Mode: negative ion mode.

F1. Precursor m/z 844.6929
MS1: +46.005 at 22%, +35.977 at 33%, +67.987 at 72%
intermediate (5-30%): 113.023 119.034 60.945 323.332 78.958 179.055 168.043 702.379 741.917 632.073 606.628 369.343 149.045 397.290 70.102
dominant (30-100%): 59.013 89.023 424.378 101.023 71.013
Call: Best ion formula, uncertain: C48H94NO10-. It comes off at 12.3 min.

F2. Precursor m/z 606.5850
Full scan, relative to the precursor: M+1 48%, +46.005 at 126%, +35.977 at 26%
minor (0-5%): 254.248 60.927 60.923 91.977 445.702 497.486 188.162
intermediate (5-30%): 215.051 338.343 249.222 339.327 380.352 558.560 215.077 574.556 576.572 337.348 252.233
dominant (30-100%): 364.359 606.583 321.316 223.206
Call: Best ion formula, uncertain: C39H76NO3-. This scan alone may not settle the call. It comes off at 12.3 min.

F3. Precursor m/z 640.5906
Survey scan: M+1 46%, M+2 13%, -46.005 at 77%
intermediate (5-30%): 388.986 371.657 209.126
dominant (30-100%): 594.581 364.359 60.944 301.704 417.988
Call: Best ion formula, uncertain: C39H78NO5-. Much of the strong signal is not assigned to this ion. It comes off at 12.4 min.

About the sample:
Organism or sample type: Danio rerio
MS platform: Thermo Q Exactive HF-X Orbitrap
Material: muscle
Time: 4 weeks
Genotype: wild type
Method: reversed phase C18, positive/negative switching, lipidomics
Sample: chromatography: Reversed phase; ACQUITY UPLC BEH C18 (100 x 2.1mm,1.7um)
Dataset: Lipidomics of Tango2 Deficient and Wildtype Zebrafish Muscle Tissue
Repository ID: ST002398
